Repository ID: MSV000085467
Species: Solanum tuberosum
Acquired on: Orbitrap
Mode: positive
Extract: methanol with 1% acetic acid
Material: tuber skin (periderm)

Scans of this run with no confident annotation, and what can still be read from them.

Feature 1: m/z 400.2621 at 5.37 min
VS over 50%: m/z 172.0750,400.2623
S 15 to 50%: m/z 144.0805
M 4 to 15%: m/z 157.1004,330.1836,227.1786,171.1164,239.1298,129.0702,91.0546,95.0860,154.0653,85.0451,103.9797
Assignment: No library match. No formula scored well. By mass alone: 144.0805 C10H10N+, 129.0702 C10H9+, 95.0860 C7H11+, 91.0546 C7H7+.

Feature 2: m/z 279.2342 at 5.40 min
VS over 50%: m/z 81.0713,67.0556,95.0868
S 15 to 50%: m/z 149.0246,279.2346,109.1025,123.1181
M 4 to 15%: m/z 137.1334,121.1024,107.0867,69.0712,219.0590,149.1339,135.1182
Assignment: Composition C18H31O2+; not identified further.

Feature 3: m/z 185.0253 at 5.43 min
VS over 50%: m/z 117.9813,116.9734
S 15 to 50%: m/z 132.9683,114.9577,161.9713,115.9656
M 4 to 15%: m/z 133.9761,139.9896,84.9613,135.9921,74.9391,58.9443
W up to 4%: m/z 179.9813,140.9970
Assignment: Likely inorganic or metal-containing ion.

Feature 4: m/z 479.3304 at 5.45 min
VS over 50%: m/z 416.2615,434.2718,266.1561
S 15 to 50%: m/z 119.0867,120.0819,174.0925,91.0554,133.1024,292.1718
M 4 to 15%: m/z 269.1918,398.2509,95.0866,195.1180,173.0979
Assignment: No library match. No formula scored well. Neutral losses: C2H7N to 434.2718. By mass alone: 133.1024 C10H13+, 120.0819 C8H10N+, 119.0867 C9H11+, 95.0866 C7H11+, 91.0554 C7H7+. Often a marker: 120.0819 (phenylalanine immonium), 91.0554 (benzyl or tropylium); isomers are possible.

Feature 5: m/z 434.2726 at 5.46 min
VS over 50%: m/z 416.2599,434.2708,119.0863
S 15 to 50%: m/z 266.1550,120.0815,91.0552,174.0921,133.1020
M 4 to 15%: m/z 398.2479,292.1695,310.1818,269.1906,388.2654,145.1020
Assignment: Ion formula probably C28H36NO3+.
Peaks:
  m/z 434.2708 C28H36NO3+ (precursor)
  m/z 416.2599 C28H34NO2+ (loss of H2O)
  m/z 398.2479 C28H32NO+ (loss of 2 H2O)
  m/z 388.2654 C27H34NO+ (loss of CH2O2)
  m/z 310.1818 C20H24NO2+ (loss of C8H12O)
  m/z 292.1695 C20H22NO+ (loss of C8H14O2)
  m/z 269.1906 C19H25O+ (loss of C9H11NO2)
  m/z 266.1550 C18H20NO+ (loss of C10H16O2)
  m/z 174.0921 C11H12NO+
  m/z 145.1020 C11H13+
  m/z 133.1020 C10H13+
  m/z 120.0815 C8H10N+
  m/z 119.0863 C9H11+
  m/z 91.0552 C7H7+

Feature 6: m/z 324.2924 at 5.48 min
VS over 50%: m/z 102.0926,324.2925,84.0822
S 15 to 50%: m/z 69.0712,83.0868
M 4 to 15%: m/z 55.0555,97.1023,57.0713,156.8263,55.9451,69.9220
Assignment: Ion formula probably C20H38NO2+.
Peaks:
  m/z 324.2925 C20H38NO2+ (precursor)
  m/z 102.0926 C5H12NO+
  m/z 97.1023 C7H13+
  m/z 83.0868 C6H11+

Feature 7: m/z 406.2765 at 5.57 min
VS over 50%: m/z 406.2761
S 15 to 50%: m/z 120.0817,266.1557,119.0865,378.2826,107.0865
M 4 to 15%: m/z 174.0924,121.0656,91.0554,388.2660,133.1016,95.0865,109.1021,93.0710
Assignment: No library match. Candidate ion formulas, none certain: C27H36NO2+ (score 0.68, explains 100%). Assuming C27H36NO2+: main product ions: 388.2660 C27H34NO+, 378.2826 C26H36NO+, 266.1557 C18H20NO+, 174.0924 C11H12NO+, 133.1016 C10H13+, 121.0656 C8H9O+, 120.0817 C8H10N+, 119.0865 C9H11+, 109.1021 C8H13+, 107.0865 C8H11+, 95.0865 C7H11+, 93.0710 C7H9+, 91.0554 C7H7+. Neutral losses: H2O to 388.2660, CO to 378.2826.

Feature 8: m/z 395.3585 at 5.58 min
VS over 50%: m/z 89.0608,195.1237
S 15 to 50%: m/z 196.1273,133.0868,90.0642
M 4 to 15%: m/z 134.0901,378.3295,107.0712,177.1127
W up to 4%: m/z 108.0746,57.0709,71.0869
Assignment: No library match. No formula scored well. By mass alone: 133.0868 C6H13O3+, 107.0712 C4H11O3+, 89.0608 C4H9O2+. Often a marker: 133.0868 (polyethylene glycol unit), 89.0608 (polyethylene glycol unit); isomers are possible.

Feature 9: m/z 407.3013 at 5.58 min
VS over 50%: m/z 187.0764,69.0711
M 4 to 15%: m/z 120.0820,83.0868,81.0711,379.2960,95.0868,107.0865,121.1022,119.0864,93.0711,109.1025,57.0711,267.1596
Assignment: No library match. Candidate ion formulas, none certain: C22H39N4O3+ (score 0.25, explains 90%). By mass alone: 121.1022 C9H13+, 120.0820 C8H10N+, 119.0864 C9H11+, 109.1025 C8H13+, 107.0865 C8H11+, 95.0868 C7H11+, 93.0711 C7H9+, 83.0868 C6H11+, 81.0711 C6H9+, 69.0711 C5H9+, 57.0711 C4H9+.

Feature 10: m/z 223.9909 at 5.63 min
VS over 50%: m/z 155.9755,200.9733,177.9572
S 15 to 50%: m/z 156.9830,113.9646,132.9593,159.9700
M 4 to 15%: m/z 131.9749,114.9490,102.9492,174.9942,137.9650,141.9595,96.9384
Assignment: Likely inorganic or metal-containing ion.

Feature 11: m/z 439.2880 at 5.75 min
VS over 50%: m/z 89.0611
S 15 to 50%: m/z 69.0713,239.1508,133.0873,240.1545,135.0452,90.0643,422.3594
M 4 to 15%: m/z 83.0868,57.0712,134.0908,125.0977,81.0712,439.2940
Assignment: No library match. No formula scored well. By mass alone: 133.0873 C6H13O3+, 83.0868 C6H11+. Often a marker: 133.0873 (polyethylene glycol unit); isomers are possible.

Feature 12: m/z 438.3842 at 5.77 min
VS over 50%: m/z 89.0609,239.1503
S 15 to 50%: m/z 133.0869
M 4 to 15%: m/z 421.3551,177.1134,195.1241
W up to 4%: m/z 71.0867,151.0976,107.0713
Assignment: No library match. No formula scored well. By mass alone: 133.0869 C6H13O3+, 89.0609 C4H9O2+. Often a marker: 133.0869 (polyethylene glycol unit), 89.0609 (polyethylene glycol unit); isomers are possible.

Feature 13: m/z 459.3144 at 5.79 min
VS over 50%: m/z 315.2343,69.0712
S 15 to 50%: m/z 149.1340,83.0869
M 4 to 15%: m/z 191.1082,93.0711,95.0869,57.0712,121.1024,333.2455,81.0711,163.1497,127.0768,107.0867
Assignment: Tentatively Chaxine B, CC(C)C(C)C=CC(C)C1CCC2C(=CC(=O)OC3(C)CCC(O)CC3=O)C(=O)CCC21C or a related isomer (C28H42O5, [M+H]+). Likely class: Prenol lipids.
Peaks:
  m/z 333.2455 C21H33O3+ (loss of C7H10O2)
  m/z 315.2343 C21H31O2+ (loss of C7H12O3)
  m/z 191.1082 C12H15O2+
  m/z 163.1497 C12H19+
  m/z 127.0768 C7H11O2+
  m/z 121.1024 C9H13+
  m/z 107.0867 C8H11+
  m/z 95.0869 C7H11+
  m/z 93.0711 C7H9+
  m/z 81.0711 C6H9+
Chance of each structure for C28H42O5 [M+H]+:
  Chaxine B, CC(C)C(C)C=CC(C)C1CCC2C(=CC(=O)OC3(C)CCC(O)CC3=O)C(=O)CCC21C 0.41
  CC(C)C(C)C=CC(C)C1CCC2C(=CC(=O)OC3CCC(C)(O)C(=O)C3)C(=O)CCC21C 0.16
  other 0.43

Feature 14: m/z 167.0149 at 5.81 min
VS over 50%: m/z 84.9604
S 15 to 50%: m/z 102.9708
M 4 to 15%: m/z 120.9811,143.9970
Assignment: Likely inorganic or metal-containing ion.

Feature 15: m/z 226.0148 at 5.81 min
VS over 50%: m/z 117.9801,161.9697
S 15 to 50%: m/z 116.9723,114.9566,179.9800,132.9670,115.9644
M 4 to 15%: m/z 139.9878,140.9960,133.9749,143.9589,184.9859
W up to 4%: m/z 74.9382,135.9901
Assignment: Likely inorganic or metal-containing ion.

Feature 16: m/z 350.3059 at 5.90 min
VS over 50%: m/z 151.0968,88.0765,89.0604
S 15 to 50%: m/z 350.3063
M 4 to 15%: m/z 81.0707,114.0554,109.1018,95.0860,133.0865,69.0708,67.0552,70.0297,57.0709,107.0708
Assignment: Ion formula probably C22H40NO2+.
Peaks:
  m/z 350.3063 C22H40NO2+ (precursor)
  m/z 114.0554 C5H8NO2+
  m/z 109.1018 C8H13+
  m/z 95.0860 C7H11+
  m/z 88.0765 C4H10NO+
  m/z 81.0707 C6H9+
  m/z 70.0297 C3H4NO+
  m/z 69.0708 C5H9+
  m/z 67.0552 C5H7+
  m/z 57.0709 C4H9+

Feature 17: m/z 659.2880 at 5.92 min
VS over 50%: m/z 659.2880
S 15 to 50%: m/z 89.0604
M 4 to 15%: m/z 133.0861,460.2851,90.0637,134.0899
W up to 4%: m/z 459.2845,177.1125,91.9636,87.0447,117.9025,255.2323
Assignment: [M+Na]+ of C33H50O8P2; best candidate, uncertain: CC(C)(C)c1ccc(OP2(=O)OCC3(CO2)COP(=O)(Oc2ccc(C(C)(C)C)cc2C(C)(C)C)OC3)c(C(C)(C)C)c1. This ion alone may not settle the call.
Peaks:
  m/z 659.2880 C33H50NaO8P2+ (precursor)
  m/z 255.2323 C16H31O2+
  m/z 87.0447 C4H7O2+

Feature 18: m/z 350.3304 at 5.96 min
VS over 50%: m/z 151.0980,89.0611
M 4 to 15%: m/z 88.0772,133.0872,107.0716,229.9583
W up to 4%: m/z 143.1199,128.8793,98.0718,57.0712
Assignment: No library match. No formula scored well. By mass alone: 133.0872 C6H13O3+, 107.0716 C4H11O3+.

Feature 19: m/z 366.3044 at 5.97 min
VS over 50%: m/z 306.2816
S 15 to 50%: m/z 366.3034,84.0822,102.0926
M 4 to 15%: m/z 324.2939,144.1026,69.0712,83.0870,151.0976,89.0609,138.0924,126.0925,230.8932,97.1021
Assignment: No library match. No formula scored well. Neutral losses: C2H2O to 324.2939. By mass alone: 138.0924 C8H12NO+, 126.0925 C7H12NO+, 102.0926 C5H12NO+, 97.1021 C7H13+, 89.0609 C4H9O2+.

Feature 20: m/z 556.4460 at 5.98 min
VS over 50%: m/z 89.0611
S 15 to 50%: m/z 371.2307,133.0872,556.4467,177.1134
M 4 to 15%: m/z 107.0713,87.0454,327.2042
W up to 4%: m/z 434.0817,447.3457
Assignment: Composition C28H62NO9+; not identified further. Likely class: Organooxygen compounds.
Peaks:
  m/z 556.4467 C28H62NO9+ (precursor)
  m/z 371.2307 C16H35O9+ (loss of C12H27N)
  m/z 327.2042 C14H31O8+
  m/z 177.1134 C8H17O4+
  m/z 133.0872 C6H13O3+
  m/z 107.0713 C4H11O3+

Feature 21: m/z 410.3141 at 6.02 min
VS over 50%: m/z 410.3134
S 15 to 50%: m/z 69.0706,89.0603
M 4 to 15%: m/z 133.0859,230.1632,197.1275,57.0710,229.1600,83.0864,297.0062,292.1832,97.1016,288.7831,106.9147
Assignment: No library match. No formula scored well. By mass alone: 97.1016 C7H13+, 89.0603 C4H9O2+, 83.0864 C6H11+, 69.0706 C5H9+, 57.0710 C4H9+. Often a marker: 89.0603 (polyethylene glycol unit); isomers are possible.

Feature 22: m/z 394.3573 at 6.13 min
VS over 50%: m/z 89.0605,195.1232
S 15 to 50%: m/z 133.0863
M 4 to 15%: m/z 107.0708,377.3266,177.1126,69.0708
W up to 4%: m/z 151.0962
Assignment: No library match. No formula scored well. By mass alone: 107.0708 C4H11O3+, 89.0605 C4H9O2+, 69.0708 C5H9+. Often a marker: 89.0605 (polyethylene glycol unit); isomers are possible.

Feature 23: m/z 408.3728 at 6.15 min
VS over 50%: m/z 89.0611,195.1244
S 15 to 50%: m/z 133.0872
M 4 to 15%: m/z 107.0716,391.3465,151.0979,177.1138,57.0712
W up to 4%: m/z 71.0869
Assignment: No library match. No formula scored well. By mass alone: 133.0872 C6H13O3+, 107.0716 C4H11O3+. Often a marker: 133.0872 (polyethylene glycol unit); isomers are possible.

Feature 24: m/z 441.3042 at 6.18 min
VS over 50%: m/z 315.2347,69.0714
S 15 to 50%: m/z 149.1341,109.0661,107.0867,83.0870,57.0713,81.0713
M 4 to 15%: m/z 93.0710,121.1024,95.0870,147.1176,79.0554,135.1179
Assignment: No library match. No formula scored well. By mass alone: 147.1176 C11H15+, 135.1179 C10H15+, 121.1024 C9H13+, 109.0661 C7H9O+, 107.0867 C8H11+, 93.0710 C7H9+, 79.0554 C6H7+.

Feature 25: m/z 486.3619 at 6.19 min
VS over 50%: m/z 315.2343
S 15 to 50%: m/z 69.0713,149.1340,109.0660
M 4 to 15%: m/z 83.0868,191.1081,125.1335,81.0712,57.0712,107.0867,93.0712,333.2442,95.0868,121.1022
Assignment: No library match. No formula scored well. By mass alone: 149.1340 C11H17+, 125.1335 C9H17+, 121.1022 C9H13+, 109.0660 C7H9O+, 107.0867 C8H11+, 95.0868 C7H11+, 93.0712 C7H9+, 83.0868 C6H11+.

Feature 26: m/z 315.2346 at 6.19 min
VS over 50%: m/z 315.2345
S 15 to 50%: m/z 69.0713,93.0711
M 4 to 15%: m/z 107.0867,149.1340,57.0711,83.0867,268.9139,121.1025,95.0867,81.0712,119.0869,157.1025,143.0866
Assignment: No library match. No formula scored well. By mass alone: 157.1025 C12H13+, 149.1340 C11H17+, 143.0866 C11H11+, 121.1025 C9H13+, 119.0869 C9H11+, 107.0867 C8H11+, 95.0867 C7H11+, 93.0711 C7H9+, 83.0867 C6H11+, 81.0712 C6H9+.

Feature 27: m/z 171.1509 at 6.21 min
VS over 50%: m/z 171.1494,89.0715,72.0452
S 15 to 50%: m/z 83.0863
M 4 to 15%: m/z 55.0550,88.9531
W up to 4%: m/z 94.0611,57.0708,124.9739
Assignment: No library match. No formula scored well. By mass alone: 89.0715 C3H9N2O+, 83.0863 C6H11+, 72.0452 C3H6NO+, 55.0550 C4H7+.

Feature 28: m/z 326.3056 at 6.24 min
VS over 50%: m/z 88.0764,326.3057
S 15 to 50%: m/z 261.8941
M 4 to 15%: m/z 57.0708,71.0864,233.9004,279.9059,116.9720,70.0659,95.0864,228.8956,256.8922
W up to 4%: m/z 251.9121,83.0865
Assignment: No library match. Candidate ion formulas, none certain: C20H40NO2+ (score 0.67, explains 46%). If right, neutral C20H39NO2, [M+H]+. Assuming C20H40NO2+: main product ions: 95.0864 C7H11+, 88.0764 C4H10NO+, 71.0864 C5H11+, 70.0659 C4H8N+, 57.0708 C4H9+.

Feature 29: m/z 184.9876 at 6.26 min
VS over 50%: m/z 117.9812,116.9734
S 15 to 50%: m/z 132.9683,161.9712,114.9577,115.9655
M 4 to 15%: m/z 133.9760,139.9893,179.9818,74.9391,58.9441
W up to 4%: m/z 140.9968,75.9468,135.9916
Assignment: Likely inorganic or metal-containing ion.
